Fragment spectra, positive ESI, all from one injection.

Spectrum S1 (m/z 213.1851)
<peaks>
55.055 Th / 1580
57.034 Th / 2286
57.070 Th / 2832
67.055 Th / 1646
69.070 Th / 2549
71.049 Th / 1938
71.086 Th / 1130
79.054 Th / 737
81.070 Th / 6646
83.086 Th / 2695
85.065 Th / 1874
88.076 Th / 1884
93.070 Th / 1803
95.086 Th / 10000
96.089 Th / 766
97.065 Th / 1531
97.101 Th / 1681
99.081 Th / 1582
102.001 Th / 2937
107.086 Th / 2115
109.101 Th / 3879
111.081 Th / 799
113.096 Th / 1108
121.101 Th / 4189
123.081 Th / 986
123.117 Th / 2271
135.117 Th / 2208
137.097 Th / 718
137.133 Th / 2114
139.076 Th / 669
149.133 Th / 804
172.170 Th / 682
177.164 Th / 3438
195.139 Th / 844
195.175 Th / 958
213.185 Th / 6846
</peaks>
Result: Ion C13H25O2+, likely [M+H]+ of C13H24O2; structure open. Eluted at 4.7 min.
Assigned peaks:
  55.055 C4H7+ (loss of C9H18O2)
  57.034 C3H5O+ (loss of C10H20O)
  57.070 C4H9+ (loss of C9H16O2)
  67.055 C5H7+ (loss of C8H18O2)
  69.070 C5H9+ (loss of C8H16O2)
  71.049 C4H7O+ (loss of C9H18O)
  71.086 C5H11+ (loss of C8H14O2)
  79.054 C6H7+ (loss of C7H18O2)
  81.070 C6H9+ (loss of C7H16O2)
  83.086 C6H11+ (loss of C7H14O2)
  85.065 C5H9O+ (loss of C8H16O)
  93.070 C7H9+ (loss of C6H16O2)
  95.086 C7H11+ (loss of C6H14O2)
  97.065 C6H9O+ (loss of C7H16O)
  97.101 C7H13+ (loss of C6H12O2)
  99.081 C6H11O+ (loss of C7H14O)
  107.086 C8H11+ (loss of C5H14O2)
  109.101 C8H13+ (loss of C5H12O2)
  111.081 C7H11O+ (loss of C6H14O)
  113.096 C7H13O+ (loss of C6H12O)
  123.117 C9H15+ (loss of C4H10O2)
  135.117 C10H15+ (loss of C3H10O2)
  137.133 C10H17+ (loss of C3H8O2)
  149.133 C11H17+ (loss of C2H8O2)
  177.164 C13H21+ (loss of 2 H2O)
  195.175 C13H23O+ (loss of H2O)
  213.185 C13H25O2+ precursor

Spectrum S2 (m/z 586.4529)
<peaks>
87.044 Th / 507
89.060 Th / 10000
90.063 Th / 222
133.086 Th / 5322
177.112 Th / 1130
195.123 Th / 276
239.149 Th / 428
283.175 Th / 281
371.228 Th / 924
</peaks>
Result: Ion C29H64NO10+, likely [M+NH4]+ of C29H60O10; structure open. Eluted at 4.7 min.
Assigned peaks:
  87.044 C4H7O2+
  89.060 C4H9O2+
  133.086 C6H13O3+
  177.112 C8H17O4+
  239.149 C10H23O6+
  371.228 C16H35O9+

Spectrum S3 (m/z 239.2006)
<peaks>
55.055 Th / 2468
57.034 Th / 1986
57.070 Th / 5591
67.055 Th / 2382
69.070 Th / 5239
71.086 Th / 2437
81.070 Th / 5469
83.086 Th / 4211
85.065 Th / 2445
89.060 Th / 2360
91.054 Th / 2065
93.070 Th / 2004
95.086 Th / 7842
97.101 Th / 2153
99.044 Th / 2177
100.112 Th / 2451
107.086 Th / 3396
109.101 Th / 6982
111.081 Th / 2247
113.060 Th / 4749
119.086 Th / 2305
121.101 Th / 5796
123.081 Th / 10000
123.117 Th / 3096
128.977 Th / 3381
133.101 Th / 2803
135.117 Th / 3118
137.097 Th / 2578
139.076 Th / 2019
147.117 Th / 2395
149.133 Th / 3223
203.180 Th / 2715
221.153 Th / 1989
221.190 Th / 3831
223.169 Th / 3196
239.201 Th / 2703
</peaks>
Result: Ion C15H27O2+, likely [M+H]+ of C15H26O2; structure open. Eluted at 4.7 min.
Assigned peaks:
  55.055 C4H7+ (loss of C11H20O2)
  57.034 C3H5O+ (loss of C12H22O)
  57.070 C4H9+ (loss of C11H18O2)
  67.055 C5H7+ (loss of C10H20O2)
  69.070 C5H9+ (loss of C10H18O2)
  71.086 C5H11+ (loss of C10H16O2)
  81.070 C6H9+ (loss of C9H18O2)
  83.086 C6H11+ (loss of C9H16O2)
  85.065 C5H9O+ (loss of C10H18O)
  91.054 C7H7+ (loss of C8H20O2)
  93.070 C7H9+ (loss of C8H18O2)
  95.086 C7H11+ (loss of C8H16O2)
  97.101 C7H13+ (loss of C8H14O2)
  99.044 C5H7O2+ (loss of C10H20)
  107.086 C8H11+ (loss of C7H16O2)
  109.101 C8H13+ (loss of C7H14O2)
  111.081 C7H11O+ (loss of C8H16O)
  113.060 C6H9O2+ (loss of C9H18)
  119.086 C9H11+ (loss of C6H16O2)
  121.101 C9H13+ (loss of C6H14O2)
  123.081 C8H11O+ (loss of C7H16O)
  123.117 C9H15+ (loss of C6H12O2)
  135.117 C10H15+ (loss of C5H12O2)
  137.097 C9H13O+ (loss of C6H14O)
  139.076 C8H11O2+ (loss of C7H16)
  149.133 C11H17+ (loss of C4H10O2)
  203.180 C15H23+ (loss of 2 H2O)
  221.190 C15H25O+ (loss of H2O)
  223.169 C14H23O2+ (loss of CH4)
  239.201 C15H27O2+ precursor

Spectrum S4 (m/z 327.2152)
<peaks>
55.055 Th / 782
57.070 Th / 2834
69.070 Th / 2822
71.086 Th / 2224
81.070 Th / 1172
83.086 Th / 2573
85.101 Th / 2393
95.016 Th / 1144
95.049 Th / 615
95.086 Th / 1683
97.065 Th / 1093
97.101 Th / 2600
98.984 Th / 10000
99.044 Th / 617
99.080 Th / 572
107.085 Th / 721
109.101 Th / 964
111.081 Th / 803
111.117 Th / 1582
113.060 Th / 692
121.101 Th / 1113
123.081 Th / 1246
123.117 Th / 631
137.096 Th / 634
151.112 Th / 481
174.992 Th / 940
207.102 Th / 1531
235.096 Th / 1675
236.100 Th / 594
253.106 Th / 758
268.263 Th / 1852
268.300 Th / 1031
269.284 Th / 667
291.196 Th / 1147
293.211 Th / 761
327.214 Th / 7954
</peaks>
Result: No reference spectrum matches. No formula scored well. Mass differences fit 2 H2O to 291.196. Fragments with one fitting formula: 137.096 C9H13O+, 123.117 C9H15+, 123.081 C8H11O+, 121.101 C9H13+, 113.060 C6H9O2+, 111.117 C8H15+, 111.081 C7H11O+, 109.101 C8H13+, 107.085 C8H11+, 99.080 C6H11O+, 99.044 C5H7O2+, 97.101 C7H13+, 97.065 C6H9O+, 95.086 C7H11+, 95.049 C6H7O+, 85.101 C6H13+, 83.086 C6H11+, 81.070 C6H9+, 71.086 C5H11+, 69.070 C5H9+, 57.070 C4H9+, 55.055 C4H7+. Eluted at 4.7 min.

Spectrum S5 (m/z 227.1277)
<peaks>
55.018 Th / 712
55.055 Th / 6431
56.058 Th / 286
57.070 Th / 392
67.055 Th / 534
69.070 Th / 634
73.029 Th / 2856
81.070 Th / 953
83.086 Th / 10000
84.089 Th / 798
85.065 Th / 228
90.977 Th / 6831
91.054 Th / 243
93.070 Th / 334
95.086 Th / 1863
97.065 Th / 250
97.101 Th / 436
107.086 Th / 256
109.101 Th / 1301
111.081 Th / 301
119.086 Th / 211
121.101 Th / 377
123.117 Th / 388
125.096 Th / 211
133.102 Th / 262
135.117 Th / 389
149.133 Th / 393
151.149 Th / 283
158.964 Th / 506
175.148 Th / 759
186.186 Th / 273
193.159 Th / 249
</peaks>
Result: Tentatively 1,6-Bis(acryloyloxy)hexane, C=CC(=O)OCCCCCCOC(=O)C=C or a related isomer (C12H18O4, [M+H]+). Eluted at 4.7 min.
Assigned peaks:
  55.018 C3H3O+ (loss of C9H16O3)
  55.055 C4H7+ (loss of C8H12O4)
  67.055 C5H7+ (loss of C7H12O4)
  69.070 C5H9+ (loss of C7H10O4)
  73.029 C3H5O2+ (loss of C9H14O2)
  81.070 C6H9+ (loss of C6H10O4)
  83.086 C6H11+ (loss of C6H8O4)
  95.086 C7H11+ (loss of C5H8O4)
  97.101 C7H13+ (loss of C5H6O4)
  109.101 C8H13+ (loss of C4H6O4)
Ranked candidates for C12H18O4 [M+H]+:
  0.20 1,6-Bis(acryloyloxy)hexane, C=CC(=O)OCCCCCCOC(=O)C=C
  0.04 (3-methyl-5-prop-2-enoyloxypentyl) prop-2-enoate, C=CC(=O)OCCC(C)CCOC(=O)C=C
  0.76 not listed

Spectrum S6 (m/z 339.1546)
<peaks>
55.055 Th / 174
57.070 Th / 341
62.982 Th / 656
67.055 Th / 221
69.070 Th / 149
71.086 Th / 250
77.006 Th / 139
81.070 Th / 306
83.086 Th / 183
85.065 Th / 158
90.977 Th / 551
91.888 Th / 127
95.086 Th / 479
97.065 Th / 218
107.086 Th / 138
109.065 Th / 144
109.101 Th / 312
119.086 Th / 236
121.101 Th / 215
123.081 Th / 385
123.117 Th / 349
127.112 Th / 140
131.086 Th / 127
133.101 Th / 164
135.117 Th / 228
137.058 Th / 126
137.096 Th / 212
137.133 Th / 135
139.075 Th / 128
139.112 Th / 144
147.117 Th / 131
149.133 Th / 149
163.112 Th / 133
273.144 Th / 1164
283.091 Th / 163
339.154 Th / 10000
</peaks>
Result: Ion formula probably C16H23N2O6+. The call may need more than this one scan. Eluted at 4.8 min.
Assigned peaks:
  55.055 C4H7+
  57.070 C4H9+
  67.055 C5H7+
  69.070 C5H9+
  71.086 C5H11+
  81.070 C6H9+
  83.086 C6H11+
  85.065 C5H9O+
  95.086 C7H11+
  97.065 C6H9O+
  107.086 C8H11+
  109.065 C7H9O+
  109.101 C8H13+
  119.086 C9H11+
  121.101 C9H13+
  123.081 C8H11O+
  123.117 C9H15+
  127.112 C8H15O+
  131.086 C10H11+
  133.101 C10H13+
  135.117 C10H15+
  137.096 C9H13O+
  137.133 C10H17+
  139.075 C8H11O2+
  139.112 C9H15O+
  147.117 C11H15+ (loss of C5H8N2O6)
  149.133 C11H17+ (loss of C5H6N2O6)
  163.112 C11H15O+ (loss of C5H8N2O5)
  339.154 C16H23N2O6+ precursor

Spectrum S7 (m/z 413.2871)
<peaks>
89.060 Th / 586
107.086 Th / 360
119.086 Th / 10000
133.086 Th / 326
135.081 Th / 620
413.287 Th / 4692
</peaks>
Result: Ion C21H42NaO6+, likely [M+Na]+ of C21H42O6; structure open. This ion alone may not settle the call. Eluted at 4.8 min.
Assigned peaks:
  119.086 C9H11+
  135.081 C9H11O+
  413.287 C21H42NaO6+ precursor

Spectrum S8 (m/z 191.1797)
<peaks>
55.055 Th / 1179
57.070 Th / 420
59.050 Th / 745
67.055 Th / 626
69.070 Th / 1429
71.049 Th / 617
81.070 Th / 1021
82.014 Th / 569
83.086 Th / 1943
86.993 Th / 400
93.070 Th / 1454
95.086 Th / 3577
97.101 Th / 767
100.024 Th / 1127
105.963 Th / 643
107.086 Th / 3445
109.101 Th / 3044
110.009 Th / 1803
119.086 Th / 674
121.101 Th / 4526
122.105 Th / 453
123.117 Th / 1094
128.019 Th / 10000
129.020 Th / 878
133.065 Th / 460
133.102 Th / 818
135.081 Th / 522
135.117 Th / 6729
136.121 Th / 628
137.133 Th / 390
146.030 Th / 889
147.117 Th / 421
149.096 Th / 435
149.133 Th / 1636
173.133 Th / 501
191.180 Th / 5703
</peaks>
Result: Ion formula probably C14H23+. Eluted at 4.8 min.
Assigned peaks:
  55.055 C4H7+ (loss of C10H16)
  57.070 C4H9+ (loss of C10H14)
  67.055 C5H7+ (loss of C9H16)
  69.070 C5H9+ (loss of C9H14)
  81.070 C6H9+ (loss of C8H14)
  83.086 C6H11+ (loss of C8H12)
  93.070 C7H9+ (loss of C7H14)
  95.086 C7H11+ (loss of C7H12)
  97.101 C7H13+ (loss of C7H10)
  107.086 C8H11+ (loss of C6H12)
  109.101 C8H13+ (loss of C6H10)
  119.086 C9H11+ (loss of C5H12)
  121.101 C9H13+ (loss of C5H10)
  123.117 C9H15+ (loss of C5H8)
  133.102 C10H13+ (loss of C4H10)
  135.117 C10H15+ (loss of C4H8)
  147.117 C11H15+ (loss of C3H8)
  149.133 C11H17+ (loss of C3H6)
  191.180 C14H23+ precursor

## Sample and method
Instrument: Q Exactive
Run type: blank
Project: Schizophrenia and aging study
